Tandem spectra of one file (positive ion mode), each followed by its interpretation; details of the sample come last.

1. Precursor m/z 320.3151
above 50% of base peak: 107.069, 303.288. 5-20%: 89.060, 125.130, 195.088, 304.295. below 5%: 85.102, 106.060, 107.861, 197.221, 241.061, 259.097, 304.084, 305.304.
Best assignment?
Tentatively 2-(2-tetradecoxyethoxy)ethanol, CCCCCCCCCCCCCCOCCOCCO or a related isomer (C18H38O3, [M+NH4]+). Retention time: 7.3 min.
Fragment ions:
303.288 C18H39O3+ (NH3 lost)
107.069 C4H11O3+
85.102 C6H13+
Structure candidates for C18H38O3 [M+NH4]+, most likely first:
2-(2-tetradecoxyethoxy)ethanol, CCCCCCCCCCCCCCOCCOCCO, p=0.60
none of these, p=0.40

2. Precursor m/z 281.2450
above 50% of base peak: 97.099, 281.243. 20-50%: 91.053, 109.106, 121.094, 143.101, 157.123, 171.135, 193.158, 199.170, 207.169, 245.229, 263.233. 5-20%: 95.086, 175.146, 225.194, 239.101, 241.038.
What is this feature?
Precursor loses H2O to 263.233. Retention time: 7.4 min.

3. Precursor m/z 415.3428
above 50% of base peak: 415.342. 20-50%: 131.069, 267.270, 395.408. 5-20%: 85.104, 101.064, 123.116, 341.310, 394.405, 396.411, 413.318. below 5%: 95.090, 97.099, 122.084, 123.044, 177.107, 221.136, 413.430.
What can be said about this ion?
Tentative composition C24H47O5+. This scan alone may not settle the call. Retention time: 7.4 min.

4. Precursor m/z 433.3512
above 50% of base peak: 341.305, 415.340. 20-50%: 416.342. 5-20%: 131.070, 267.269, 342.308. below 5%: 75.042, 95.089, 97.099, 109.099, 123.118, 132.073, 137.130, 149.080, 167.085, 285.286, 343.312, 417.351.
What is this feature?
Tentatively 3-(2,3-Dihydroxypropoxy)-2-hydroxypropyl stearate, CCCCCCCCCCCCCCCCCC(=O)OCC(O)COCC(O)CO or a related isomer (C24H48O6, [M+H]+). Likely class: Glycerolipids. Retention time: 7.4 min.
Fragment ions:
415.340 C24H47O5+ (H2O lost)
341.305 C21H41O3+ (C3H8O3 lost)
267.269 C18H35O+ (C6H14O5 lost)
131.070 C6H11O3+
Structure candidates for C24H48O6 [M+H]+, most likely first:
3-(2,3-Dihydroxypropoxy)-2-hydroxypropyl stearate, CCCCCCCCCCCCCCCCCC(=O)OCC(O)COCC(O)CO, p=0.34
CC(C)CCCCCCCCCCCCCCC(=O)OCC(O)COCC(O)CO, p=0.11
[2-(2,3-dihydroxypropoxy)-3-hydroxypropyl] octadecanoate, CCCCCCCCCCCCCCCCCC(=O)OCC(CO)OCC(O)CO, p=0.03
none of these, p=0.52

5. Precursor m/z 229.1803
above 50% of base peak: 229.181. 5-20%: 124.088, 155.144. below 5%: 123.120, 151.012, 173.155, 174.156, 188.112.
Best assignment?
Tentative composition C13H25O3+. Retention time: 7.5 min.

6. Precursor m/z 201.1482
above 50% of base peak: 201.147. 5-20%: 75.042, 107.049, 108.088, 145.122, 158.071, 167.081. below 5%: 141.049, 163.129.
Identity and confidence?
Tentative composition C11H21O3+. Retention time: 7.5 min.

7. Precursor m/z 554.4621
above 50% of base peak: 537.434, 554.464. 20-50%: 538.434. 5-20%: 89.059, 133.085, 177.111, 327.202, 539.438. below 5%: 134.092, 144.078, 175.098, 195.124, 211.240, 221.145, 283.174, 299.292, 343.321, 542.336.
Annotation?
Tentatively CCCCCCCCCCCCCCCOCCOCCOCCOCCOCCOCCOCCO or a related isomer (C29H60O8, [M+NH4]+). Likely class: Organooxygen compounds. Retention time: 7.5 min.
Fragment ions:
554.464 C29H64NO8+ precursor
537.434 C29H61O8+ (NH3 lost)
327.202 C14H31O8+
299.292 C19H39O2+
283.174 C12H27O7+
195.124 C8H19O5+
Structure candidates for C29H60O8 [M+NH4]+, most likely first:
CCCCCCCCCCCCCCCOCCOCCOCCOCCOCCOCCOCCO, p=0.65
none of these, p=0.35

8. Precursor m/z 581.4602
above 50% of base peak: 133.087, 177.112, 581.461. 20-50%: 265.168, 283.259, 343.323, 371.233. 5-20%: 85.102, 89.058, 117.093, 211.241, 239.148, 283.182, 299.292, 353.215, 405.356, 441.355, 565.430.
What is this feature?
Tentative composition C31H65O9+. Retention time: 7.5 min.
Fragment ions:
581.461 C31H65O9+ precursor
565.430 C30H61O9+ (CH4 lost)
405.356 C23H49O5+ (C8H16O4 lost)
353.215 C16H33O8+
299.292 C19H39O2+
239.148 C10H23O6+
211.241 C15H31+
85.102 C6H13+
Structure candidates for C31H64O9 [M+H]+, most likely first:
CCCCCCCCCCCCCCCOCCOCCOCCOCCOCCOCCOCCOCCO, p=0.31
CC(C)CCCC(C)CCCC(C)CCOCCOCCOCCOCCOCCOCCOCCOCCO, p=0.03
none of these, p=0.66

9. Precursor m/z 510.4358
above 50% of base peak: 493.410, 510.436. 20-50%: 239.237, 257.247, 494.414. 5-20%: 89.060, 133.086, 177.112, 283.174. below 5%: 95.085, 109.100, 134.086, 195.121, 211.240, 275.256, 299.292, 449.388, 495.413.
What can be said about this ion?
Tentatively CCCCCCCCCCCCCCCOCCOCCOCCOCCOCCOCCO or a related isomer (C27H56O7, [M+NH4]+). Likely class: Organooxygen compounds. Retention time: 7.5 min.
Fragment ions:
510.436 C27H60NO7+ precursor
493.410 C27H57O7+ (NH3 lost)
283.174 C12H27O7+
275.256 C16H35O3+
257.247 C16H33O2+
239.237 C16H31O+
Structure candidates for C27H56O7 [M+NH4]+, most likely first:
CCCCCCCCCCCCCCCOCCOCCOCCOCCOCCOCCO, p=0.61
none of these, p=0.39

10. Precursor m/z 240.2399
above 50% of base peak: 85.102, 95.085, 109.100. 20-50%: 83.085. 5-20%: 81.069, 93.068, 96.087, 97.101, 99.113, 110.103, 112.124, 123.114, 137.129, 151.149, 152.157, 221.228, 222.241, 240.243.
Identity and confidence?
Unassigned. Retention time: 7.5 min.

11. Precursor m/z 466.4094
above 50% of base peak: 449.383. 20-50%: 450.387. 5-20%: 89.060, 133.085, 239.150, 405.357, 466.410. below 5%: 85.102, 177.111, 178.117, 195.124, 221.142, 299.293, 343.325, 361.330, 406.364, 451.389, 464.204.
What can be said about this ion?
Tentatively CCCCCCCCCCCCCCCOCCOCCOCCOCCOCCO or a related isomer (C25H52O6, [M+NH4]+). Likely class: Organooxygen compounds. Retention time: 7.6 min.
Fragment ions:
466.410 C25H56NO6+ precursor
449.383 C25H53O6+ (NH3 lost)
405.357 C23H49O5+ (C2H7NO lost)
239.150 C10H23O6+
Structure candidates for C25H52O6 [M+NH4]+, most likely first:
CCCCCCCCCCCCCCCOCCOCCOCCOCCOCCO, p=0.58
none of these, p=0.42

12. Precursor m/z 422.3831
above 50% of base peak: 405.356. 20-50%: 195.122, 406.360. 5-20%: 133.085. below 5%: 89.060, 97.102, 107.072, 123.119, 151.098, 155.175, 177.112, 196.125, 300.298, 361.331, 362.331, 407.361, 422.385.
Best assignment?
Tentatively 2-[2-[2-(2-pentadecoxyethoxy)ethoxy]ethoxy]ethanol, CCCCCCCCCCCCCCCOCCOCCOCCOCCO or a related isomer (C23H48O5, [M+NH4]+). Likely class: Organooxygen compounds. Retention time: 7.6 min.
Fragment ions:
422.385 C23H52NO5+ precursor
405.356 C23H49O5+ (NH3 lost)
195.122 C8H19O5+
Structure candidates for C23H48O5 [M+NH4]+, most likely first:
2-[2-[2-(2-pentadecoxyethoxy)ethoxy]ethoxy]ethanol, CCCCCCCCCCCCCCCOCCOCCOCCOCCO, p=0.65
none of these, p=0.35

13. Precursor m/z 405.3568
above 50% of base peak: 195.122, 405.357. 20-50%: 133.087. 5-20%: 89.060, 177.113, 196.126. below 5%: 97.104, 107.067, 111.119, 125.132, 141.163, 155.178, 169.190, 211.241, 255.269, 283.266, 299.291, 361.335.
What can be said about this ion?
Tentatively 2-[2-[2-(2-pentadecoxyethoxy)ethoxy]ethoxy]ethanol, CCCCCCCCCCCCCCCOCCOCCOCCOCCO or a related isomer (C23H48O5, [M+H]+). Likely class: Organooxygen compounds. Retention time: 7.6 min.
Fragment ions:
405.357 C23H49O5+ precursor
255.269 C17H35O+ (C6H14O4 lost)
195.122 C8H19O5+
Structure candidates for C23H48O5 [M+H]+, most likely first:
2-[2-[2-(2-pentadecoxyethoxy)ethoxy]ethoxy]ethanol, CCCCCCCCCCCCCCCOCCOCCOCCOCCO, p=0.66
none of these, p=0.34

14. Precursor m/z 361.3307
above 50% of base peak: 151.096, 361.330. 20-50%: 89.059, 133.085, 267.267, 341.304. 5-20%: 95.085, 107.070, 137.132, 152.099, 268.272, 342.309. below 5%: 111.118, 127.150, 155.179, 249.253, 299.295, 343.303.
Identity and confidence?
Tentatively 2-[2-(2-pentadecoxyethoxy)ethoxy]ethanol, CCCCCCCCCCCCCCCOCCOCCOCCO or a related isomer (C21H44O4, [M+H]+). Likely class: Organooxygen compounds. Retention time: 7.6 min.
Fragment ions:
361.330 C21H45O4+ precursor
299.295 C19H39O2+ (C2H6O2 lost)
267.267 C18H35O+ (C3H10O3 lost)
151.096 C6H15O4+
137.132 C10H17+
107.070 C4H11O3+
95.085 C7H11+
Structure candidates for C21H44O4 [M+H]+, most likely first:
2-[2-(2-pentadecoxyethoxy)ethoxy]ethanol, CCCCCCCCCCCCCCCOCCOCCOCCO, p=0.61
2-[2-[2-(3,7,11-trimethyldodecoxy)ethoxy]ethoxy]ethanol, CC(C)CCCC(C)CCCC(C)CCOCCOCCOCCO, p=0.03
none of these, p=0.36

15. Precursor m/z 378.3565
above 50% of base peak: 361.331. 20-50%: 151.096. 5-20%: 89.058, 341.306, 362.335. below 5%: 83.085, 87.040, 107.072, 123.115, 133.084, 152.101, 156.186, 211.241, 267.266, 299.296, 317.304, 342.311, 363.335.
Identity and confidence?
Tentatively 2-[2-(2-pentadecoxyethoxy)ethoxy]ethanol, CCCCCCCCCCCCCCCOCCOCCOCCO or a related isomer (C21H44O4, [M+NH4]+). Likely class: Organooxygen compounds. Retention time: 7.6 min.
Fragment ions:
361.331 C21H45O4+ (NH3 lost)
151.096 C6H15O4+
Structure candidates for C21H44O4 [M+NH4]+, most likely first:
2-[2-(2-pentadecoxyethoxy)ethoxy]ethanol, CCCCCCCCCCCCCCCOCCOCCOCCO, p=0.62
none of these, p=0.38

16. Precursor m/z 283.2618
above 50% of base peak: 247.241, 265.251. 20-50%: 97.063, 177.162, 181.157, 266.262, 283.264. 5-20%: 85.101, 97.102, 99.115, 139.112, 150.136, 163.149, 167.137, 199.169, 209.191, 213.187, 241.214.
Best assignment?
Tentative composition C18H35O2+. Retention time: 7.6 min.
Fragment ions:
283.264 C18H35O2+ precursor
265.251 C18H33O+ (H2O lost)
247.241 C18H31+ (2 H2O lost)
241.214 C15H29O2+ (C3H6 lost)
209.191 C14H25O+ (C4H10O lost)
199.169 C12H23O2+ (C6H12 lost)
181.157 C12H21O+ (C6H14O lost)
139.112 C9H15O+ (C9H20O lost)
85.101 C6H13+ (C12H22O2 lost)

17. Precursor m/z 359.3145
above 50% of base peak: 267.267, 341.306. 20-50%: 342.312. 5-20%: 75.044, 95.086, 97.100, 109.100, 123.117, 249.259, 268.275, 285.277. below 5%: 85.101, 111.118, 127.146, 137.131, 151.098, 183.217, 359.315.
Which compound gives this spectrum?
Probably MG 18:0, C21H42O4, as [M+H]+. Retention time: 7.6 min.
Fragment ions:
359.315 C21H43O4+ precursor
341.306 C21H41O3+ (H2O lost)
285.277 C18H37O2+ (C3H6O2 lost)
267.267 C18H35O+ (C3H8O3 lost)
123.117 C9H15+
111.118 C8H15+
109.100 C8H13+
95.086 C7H11+
85.101 C6H13+
75.044 C3H7O2+

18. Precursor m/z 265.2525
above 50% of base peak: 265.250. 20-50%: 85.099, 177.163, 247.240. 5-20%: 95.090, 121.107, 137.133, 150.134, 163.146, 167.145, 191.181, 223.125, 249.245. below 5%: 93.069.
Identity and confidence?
The ion is C18H33O+. Retention time: 7.6 min.

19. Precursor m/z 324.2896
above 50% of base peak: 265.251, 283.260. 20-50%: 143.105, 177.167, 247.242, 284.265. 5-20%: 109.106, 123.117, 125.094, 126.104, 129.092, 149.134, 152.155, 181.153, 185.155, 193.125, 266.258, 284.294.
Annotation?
Tentative composition C20H38NO2+. Retention time: 7.7 min.
Fragment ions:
283.260 C18H35O2+ (C2H3N lost)
265.251 C18H33O+ (C2H5NO lost)
247.242 C18H31+ (C2H7NO2 lost)
123.117 C9H15+

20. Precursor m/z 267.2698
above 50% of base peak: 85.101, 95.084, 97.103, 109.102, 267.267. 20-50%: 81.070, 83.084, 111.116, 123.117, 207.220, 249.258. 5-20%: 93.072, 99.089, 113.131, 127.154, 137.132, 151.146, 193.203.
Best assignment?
The ion is C18H35O+. May be an in-source fragment. Retention time: 7.7 min.
Fragment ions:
267.267 C18H35O+ precursor
249.258 C18H33+ (H2O lost)
137.132 C10H17+ (C8H18O lost)
123.117 C9H15+ (C9H20O lost)
113.131 C8H17+ (C10H18O lost)
111.116 C8H15+ (C10H20O lost)
95.084 C7H11+ (C11H24O lost)
85.101 C6H13+ (C12H22O lost)
81.070 C6H9+ (C12H26O lost)

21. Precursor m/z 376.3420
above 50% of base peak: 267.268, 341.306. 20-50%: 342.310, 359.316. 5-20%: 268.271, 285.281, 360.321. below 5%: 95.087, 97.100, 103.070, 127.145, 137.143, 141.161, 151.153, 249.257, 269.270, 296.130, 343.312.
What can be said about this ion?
Probably MG 18:0, C21H42O4, as [M+NH4]+. Retention time: 7.7 min.
Fragment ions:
359.316 C21H43O4+ (NH3 lost)
341.306 C21H41O3+ (H2O + NH3 lost)
267.268 C18H35O+ (C3H11NO3 lost)
97.100 C7H13+
95.087 C7H11+

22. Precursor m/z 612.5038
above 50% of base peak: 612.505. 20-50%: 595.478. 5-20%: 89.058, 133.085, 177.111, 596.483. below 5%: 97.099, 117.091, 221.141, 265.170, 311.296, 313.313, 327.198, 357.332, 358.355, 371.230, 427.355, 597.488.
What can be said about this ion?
Tentatively CCCCCCCCCCCCCCCCOCCOCCOCCOCCOCCOCCOCCOCCO or a related isomer (C32H66O9, [M+NH4]+). Retention time: 7.8 min.
Fragment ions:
612.505 C32H70NO9+ precursor
595.478 C32H67O9+ (NH3 lost)
327.198 C14H31O8+
311.296 C20H39O2+
117.091 C6H13O2+
Structure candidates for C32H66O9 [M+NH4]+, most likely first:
CCCCCCCCCCCCCCCCOCCOCCOCCOCCOCCOCCOCCOCCO, p=0.50
none of these, p=0.50

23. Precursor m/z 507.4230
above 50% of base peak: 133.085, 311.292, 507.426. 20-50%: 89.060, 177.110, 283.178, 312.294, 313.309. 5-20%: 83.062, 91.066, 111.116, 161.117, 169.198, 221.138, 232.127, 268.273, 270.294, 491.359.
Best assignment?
Tentative composition C28H59O7+. This scan alone may not settle the call. Retention time: 7.8 min.

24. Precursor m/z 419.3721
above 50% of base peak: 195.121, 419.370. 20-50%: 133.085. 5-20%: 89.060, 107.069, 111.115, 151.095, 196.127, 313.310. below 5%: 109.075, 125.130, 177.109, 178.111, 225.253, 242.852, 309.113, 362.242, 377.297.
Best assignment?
The ion is C24H51O5+. This scan alone may not settle the call. Retention time: 7.9 min.

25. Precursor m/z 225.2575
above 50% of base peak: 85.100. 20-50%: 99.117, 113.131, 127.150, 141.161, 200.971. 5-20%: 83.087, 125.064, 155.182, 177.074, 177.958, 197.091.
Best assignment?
The ion is C16H33+. This scan alone may not settle the call. Retention time: 7.9 min.
Fragment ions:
113.131 C8H17+ (C8H16 lost)
99.117 C7H15+ (C9H18 lost)
85.100 C6H13+ (C10H20 lost)

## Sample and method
Sample origin: Homo sapiens
Mass spectrometer: maXis
Preparation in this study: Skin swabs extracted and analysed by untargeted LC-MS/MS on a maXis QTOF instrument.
Clinical group: psoriasis
Material: skin swab
Title: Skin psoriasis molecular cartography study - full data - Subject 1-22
Keywords: Skin, Psoriasis
Accession: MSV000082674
